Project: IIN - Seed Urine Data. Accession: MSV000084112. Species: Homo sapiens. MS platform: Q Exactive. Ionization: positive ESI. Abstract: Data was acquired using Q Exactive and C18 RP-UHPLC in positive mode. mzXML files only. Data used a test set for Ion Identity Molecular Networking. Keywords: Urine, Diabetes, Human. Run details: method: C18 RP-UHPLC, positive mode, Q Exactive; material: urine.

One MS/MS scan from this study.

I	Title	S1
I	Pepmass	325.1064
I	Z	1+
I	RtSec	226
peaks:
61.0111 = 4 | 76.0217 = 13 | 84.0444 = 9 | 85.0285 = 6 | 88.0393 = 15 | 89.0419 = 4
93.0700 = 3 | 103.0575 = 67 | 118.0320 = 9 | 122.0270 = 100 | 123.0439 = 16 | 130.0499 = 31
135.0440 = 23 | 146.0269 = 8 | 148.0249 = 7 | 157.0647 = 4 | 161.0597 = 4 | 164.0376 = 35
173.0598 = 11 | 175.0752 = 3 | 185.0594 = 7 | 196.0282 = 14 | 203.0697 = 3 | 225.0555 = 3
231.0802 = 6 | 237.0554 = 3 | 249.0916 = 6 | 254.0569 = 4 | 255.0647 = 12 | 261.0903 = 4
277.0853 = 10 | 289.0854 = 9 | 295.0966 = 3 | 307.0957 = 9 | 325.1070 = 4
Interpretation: Composition C19H17O5+; not identified further. A better scan would help confirm this. Some main peaks are unassigned, so the spectrum may be mixed.
